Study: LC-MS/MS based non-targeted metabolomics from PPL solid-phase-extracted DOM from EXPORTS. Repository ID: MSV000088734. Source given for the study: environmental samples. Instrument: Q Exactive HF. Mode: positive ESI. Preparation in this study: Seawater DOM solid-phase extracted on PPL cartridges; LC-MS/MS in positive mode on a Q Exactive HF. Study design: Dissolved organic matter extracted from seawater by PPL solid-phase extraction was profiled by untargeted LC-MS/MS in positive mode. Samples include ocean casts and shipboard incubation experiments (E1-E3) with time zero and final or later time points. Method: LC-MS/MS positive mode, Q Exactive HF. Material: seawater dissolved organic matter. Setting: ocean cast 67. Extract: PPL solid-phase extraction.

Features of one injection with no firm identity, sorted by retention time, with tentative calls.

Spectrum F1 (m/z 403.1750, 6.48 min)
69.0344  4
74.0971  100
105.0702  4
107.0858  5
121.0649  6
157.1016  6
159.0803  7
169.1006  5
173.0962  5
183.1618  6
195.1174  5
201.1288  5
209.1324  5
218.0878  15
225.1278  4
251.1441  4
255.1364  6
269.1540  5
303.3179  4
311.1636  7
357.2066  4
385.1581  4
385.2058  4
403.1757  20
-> Composition C22H27O7+; not identified further. This scan alone may not settle the call. Some main peaks are unassigned, so the spectrum may be mixed.

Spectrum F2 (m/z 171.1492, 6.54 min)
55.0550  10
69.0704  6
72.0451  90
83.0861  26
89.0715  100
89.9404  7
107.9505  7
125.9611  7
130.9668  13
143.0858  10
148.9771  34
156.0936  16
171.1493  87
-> Tentatively 3-Cyclohexyl-1,1-dimethylurea, CN(C)C(=O)NC1CCCCC1 (C9H18N2O, [M+H]+). Estimated probability 0.55.
Candidates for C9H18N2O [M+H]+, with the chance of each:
3-Cyclohexyl-1,1-dimethylurea, CN(C)C(=O)NC1CCCCC1 55%
none of these 45%

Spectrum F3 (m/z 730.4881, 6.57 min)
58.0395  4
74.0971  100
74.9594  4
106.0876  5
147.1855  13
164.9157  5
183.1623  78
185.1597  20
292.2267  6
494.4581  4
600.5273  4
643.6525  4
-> Low-mass fragments fit 74.0971 C4H12N+. Formula candidates: C42H68NO9+ 0.27. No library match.

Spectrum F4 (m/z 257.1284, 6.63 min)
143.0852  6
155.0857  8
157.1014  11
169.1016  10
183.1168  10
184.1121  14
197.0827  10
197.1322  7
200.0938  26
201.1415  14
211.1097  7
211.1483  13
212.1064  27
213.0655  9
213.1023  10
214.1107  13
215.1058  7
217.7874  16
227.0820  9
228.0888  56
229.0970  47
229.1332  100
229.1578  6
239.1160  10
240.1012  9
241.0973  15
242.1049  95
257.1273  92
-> Precursor loses CO to 229.1332, C2H4 to 229.0970, CH3NO to 212.1064. Low-mass fragments fit 169.1016 C13H13+, 157.1014 C12H13+, 155.0857 C12H11+. No confident formula. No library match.

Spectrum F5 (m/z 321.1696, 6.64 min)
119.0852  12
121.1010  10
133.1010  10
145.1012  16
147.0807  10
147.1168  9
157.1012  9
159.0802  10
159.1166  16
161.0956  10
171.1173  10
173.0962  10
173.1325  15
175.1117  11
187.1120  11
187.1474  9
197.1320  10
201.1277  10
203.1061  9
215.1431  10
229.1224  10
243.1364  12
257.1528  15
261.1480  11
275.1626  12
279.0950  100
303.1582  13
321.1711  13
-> Precursor loses C2H4O2 to 261.1480, C6H10O4 to 175.1117, C6H10O5 to 159.1166. Ion C18H25O5+, likely [M+H]+ of C18H24O5; structure open.

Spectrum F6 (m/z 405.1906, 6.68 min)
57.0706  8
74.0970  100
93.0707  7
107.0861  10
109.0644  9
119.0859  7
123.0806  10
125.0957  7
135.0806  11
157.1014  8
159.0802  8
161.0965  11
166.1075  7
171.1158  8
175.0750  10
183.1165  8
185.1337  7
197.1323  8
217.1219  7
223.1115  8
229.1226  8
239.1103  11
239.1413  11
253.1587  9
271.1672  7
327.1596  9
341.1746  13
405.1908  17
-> Precursor loses CH2O2 + H2O to 341.1746. Best ion formula, uncertain: C22H29O7+.

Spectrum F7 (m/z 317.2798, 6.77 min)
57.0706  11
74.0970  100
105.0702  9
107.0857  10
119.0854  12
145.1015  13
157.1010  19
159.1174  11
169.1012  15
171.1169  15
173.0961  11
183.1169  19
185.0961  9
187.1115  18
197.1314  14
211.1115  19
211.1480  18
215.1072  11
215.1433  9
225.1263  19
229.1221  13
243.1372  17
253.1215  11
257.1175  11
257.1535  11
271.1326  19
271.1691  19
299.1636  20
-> Low-mass fragments fit 107.0857 C8H11+, 105.0702 C8H9+, 74.0970 C4H12N+. No confident formula. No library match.

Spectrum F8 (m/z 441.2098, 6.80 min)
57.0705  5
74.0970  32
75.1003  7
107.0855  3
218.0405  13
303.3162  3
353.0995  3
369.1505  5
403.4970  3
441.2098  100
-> Composition C20H34NaO9+; not identified further. This ion alone may not settle the call.
